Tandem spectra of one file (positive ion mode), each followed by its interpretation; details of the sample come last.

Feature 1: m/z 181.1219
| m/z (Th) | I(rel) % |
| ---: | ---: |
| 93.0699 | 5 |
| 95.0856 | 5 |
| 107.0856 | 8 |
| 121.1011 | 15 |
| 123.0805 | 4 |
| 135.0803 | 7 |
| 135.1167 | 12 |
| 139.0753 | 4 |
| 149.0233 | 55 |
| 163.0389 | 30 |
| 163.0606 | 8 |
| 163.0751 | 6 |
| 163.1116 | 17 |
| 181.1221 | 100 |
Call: The ion is C11H17O2+. Elutes at 28.3 min.

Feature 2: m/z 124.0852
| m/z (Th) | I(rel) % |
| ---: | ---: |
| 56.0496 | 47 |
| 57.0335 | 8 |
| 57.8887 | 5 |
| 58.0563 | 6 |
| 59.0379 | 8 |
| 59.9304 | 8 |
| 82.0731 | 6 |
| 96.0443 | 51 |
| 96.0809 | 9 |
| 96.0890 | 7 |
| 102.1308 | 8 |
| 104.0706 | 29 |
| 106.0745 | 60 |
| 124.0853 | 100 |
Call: Mass differences fit H2O to 106.0745. Fragments with one fitting formula: 96.0809 C6H10N+, 56.0496 C3H6N+. Elutes at 28.5 min.

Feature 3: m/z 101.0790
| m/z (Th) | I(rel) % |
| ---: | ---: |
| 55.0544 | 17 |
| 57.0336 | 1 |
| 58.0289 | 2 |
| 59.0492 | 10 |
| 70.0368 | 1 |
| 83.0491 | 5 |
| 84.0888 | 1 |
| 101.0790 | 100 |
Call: Unknown. Elutes at 28.9 min.

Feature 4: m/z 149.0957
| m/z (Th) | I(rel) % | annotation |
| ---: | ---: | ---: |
| 65.0386 | 12 | C5H5+ (loss of C5H8O) |
| 91.0541 | 11 | C7H7+ (loss of C3H6O) |
| 93.0698 | 19 | C7H9+ (loss of C3H4O) |
| 105.0334 | 8 | C7H5O+ (loss of C3H8) |
| 107.0491 | 11 | C7H7O+ (loss of C3H6) |
| 107.0854 | 15 | C8H11+ (loss of C2H2O) |
| 109.0648 | 10 | C7H9O+ (loss of C3H4) |
| 111.0230 | 7 |  |
| 121.0282 | 96 |  |
| 121.0647 | 67 | C8H9O+ (loss of C2H4) |
| 121.1010 | 13 | C9H13+ (loss of CO) |
| 131.0489 | 10 |  |
| 131.0853 | 8 | C10H11+ (loss of H2O) |
| 149.0959 | 100 | C10H13O+ (precursor) |
Call: The ion is C10H13O+. (p = 1.00). Elutes at 28.9 min.

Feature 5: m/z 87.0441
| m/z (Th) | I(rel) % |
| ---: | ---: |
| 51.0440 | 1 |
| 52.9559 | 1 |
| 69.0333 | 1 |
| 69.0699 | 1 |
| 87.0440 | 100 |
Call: Ion C4H7O2+, likely [M+H]+ of C4H6O2; structure open. Elutes at 28.9 min.

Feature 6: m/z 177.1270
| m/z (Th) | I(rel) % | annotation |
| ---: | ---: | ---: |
| 59.0492 | 12 | C3H7O+ (loss of C9H10) |
| 95.0854 | 3 | C7H11+ (loss of C5H6O) |
| 107.0856 | 4 | C8H11+ (loss of C4H6O) |
| 119.0854 | 3 | C9H11+ (loss of C3H6O) |
| 121.1012 | 5 | C9H13+ (loss of C3H4O) |
| 131.0855 | 5 | C10H11+ (loss of C2H6O) |
| 132.0653 | 3 |  |
| 135.0802 | 3 | C9H11O+ (loss of C3H6) |
| 135.1168 | 4 | C10H15+ (loss of C2H2O) |
| 149.0232 | 25 |  |
| 149.0956 | 4 | C10H13O+ (loss of C2H4) |
| 159.0799 | 8 |  |
| 159.1167 | 12 | C12H15+ (loss of H2O) |
| 177.1272 | 100 | C12H17O+ (precursor) |
Call: The ion is C12H17O+. (p = 1.00). Elutes at 29.2 min.

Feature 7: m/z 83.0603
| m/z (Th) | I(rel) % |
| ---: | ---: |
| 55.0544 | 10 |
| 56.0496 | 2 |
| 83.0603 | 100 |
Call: Ion C4H7N2+, likely [M+H]+ of C4H6N2; structure open. Elutes at 29.3 min.

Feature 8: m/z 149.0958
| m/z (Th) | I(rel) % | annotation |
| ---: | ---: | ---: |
| 91.0542 | 11 | C7H7+ (loss of C3H6O) |
| 93.0697 | 18 | C7H9+ (loss of C3H4O) |
| 105.0334 | 12 | C7H5O+ (loss of C3H8) |
| 107.0493 | 9 | C7H7O+ (loss of C3H6) |
| 107.0854 | 13 | C8H11+ (loss of C2H2O) |
| 109.0647 | 12 | C7H9O+ (loss of C3H4) |
| 111.0232 | 17 |  |
| 121.0283 | 88 |  |
| 121.0396 | 14 |  |
| 121.0647 | 81 | C8H9O+ (loss of C2H4) |
| 121.1011 | 14 | C9H13+ (loss of CO) |
| 125.0023 | 11 |  |
| 131.0490 | 14 |  |
| 149.0960 | 100 | C10H13O+ (precursor) |
Call: The ion is C10H13O+. (p = 1.00). Elutes at 29.4 min.

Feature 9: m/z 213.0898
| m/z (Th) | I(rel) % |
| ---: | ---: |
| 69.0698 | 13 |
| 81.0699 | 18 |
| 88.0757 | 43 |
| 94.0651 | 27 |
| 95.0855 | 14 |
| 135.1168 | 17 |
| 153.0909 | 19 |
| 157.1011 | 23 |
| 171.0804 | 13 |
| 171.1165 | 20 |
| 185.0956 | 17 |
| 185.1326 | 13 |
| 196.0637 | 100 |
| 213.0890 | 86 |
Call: Mass differences fit NH3 to 196.0637, CO to 185.0956, C2H2O to 171.0804. Fragments with one fitting formula: 157.1011 C12H13+, 135.1168 C10H15+, 95.0855 C7H11+, 94.0651 C6H8N+, 88.0757 C4H10NO+, 81.0699 C6H9+, 69.0698 C5H9+. Elutes at 29.5 min.

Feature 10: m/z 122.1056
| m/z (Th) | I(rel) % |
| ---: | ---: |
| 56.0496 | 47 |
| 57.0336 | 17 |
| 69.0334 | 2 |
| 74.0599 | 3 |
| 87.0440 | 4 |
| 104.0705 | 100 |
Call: Unassigned. Elutes at 29.5 min.

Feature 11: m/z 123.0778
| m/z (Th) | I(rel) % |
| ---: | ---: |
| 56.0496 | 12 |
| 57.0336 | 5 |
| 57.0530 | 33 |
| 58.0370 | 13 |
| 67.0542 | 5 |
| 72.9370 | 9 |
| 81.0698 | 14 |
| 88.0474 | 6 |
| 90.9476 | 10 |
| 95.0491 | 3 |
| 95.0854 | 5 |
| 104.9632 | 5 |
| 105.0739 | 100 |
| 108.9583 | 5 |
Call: Fragments with one fitting formula: 81.0698 C6H9+, 57.0336 C3H5O+, 56.0496 C3H6N+. Elutes at 29.6 min.

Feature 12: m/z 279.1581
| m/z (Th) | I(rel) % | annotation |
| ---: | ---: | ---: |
| 57.0700 | 26 | C4H9+ |
| 95.0854 | 7 | C7H11+ (loss of C9H12O4) |
| 147.1163 | 6 | C11H15+ (loss of C5H8O4) |
| 149.0232 | 100 | C8H5O3+ (loss of C8H18O) |
| 173.1322 | 6 | C13H17+ (loss of C3H6O4) |
| 215.1063 | 5 | C14H15O2+ (loss of C2H8O2) |
| 219.1380 | 7 | C14H19O2+ (loss of C2H4O2) |
| 223.0751 | 17 |  |
| 233.1531 | 10 | C15H21O2+ (loss of CH2O2) |
| 261.1116 | 7 |  |
| 261.1261 | 6 |  |
| 261.1488 | 8 | C16H21O3+ (loss of H2O) |
| 261.1836 | 10 |  |
| 279.1567 | 17 | C16H23O4+ (precursor) |
Call: Ion C16H23O4+, likely [M+H]+ of C16H22O4; structure open. Likely class: Benzene and substituted derivatives. (p = 0.83). Elutes at 29.6 min.
Candidates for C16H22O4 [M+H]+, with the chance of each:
- Dibutyl phthalate, CCCCOC(=O)c1ccccc1C(=O)OCCCC 0.26
- Diisobutyl phthalate, CC(C)COC(=O)c1ccccc1C(=O)OCC(C)C 0.06
- none of these 0.68

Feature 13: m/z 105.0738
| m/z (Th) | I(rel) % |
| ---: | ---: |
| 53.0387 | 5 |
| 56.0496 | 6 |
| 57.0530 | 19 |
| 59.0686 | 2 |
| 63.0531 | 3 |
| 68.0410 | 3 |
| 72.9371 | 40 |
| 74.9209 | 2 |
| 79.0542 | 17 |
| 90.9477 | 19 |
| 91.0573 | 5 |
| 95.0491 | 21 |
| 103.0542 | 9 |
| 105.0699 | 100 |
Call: The ion is C4H10NO2+. What was isolated is the M+1 isotope of that ion. Elutes at 29.6 min.

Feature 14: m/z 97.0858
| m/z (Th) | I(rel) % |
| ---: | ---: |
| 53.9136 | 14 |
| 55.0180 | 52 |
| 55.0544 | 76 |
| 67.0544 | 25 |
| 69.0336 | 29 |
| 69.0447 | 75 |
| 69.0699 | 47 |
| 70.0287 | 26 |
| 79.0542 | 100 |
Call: Not annotated. Elutes at 29.7 min.

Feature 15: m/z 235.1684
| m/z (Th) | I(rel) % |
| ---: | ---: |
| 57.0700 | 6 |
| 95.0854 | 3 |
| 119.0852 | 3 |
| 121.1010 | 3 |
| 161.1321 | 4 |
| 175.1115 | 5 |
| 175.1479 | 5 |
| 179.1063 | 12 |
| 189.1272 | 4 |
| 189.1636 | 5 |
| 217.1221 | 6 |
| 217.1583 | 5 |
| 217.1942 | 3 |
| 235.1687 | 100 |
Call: Mass differences fit H2O to 217.1583, CH2O2 to 189.1636, C4H8 to 179.1063, C2H4O2 to 175.1479. Fragments with one fitting formula: 161.1321 C12H17+, 121.1010 C9H13+, 119.0852 C9H11+, 95.0854 C7H11+, 57.0700 C4H9+. Elutes at 29.7 min.

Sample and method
Acquired on: Q Exactive HF
Setting: river, Luxembourg monitoring
Extract: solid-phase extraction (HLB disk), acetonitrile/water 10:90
Material: river surface water
Method: LC-HRMS Q Exactive HF, positive mode
Project: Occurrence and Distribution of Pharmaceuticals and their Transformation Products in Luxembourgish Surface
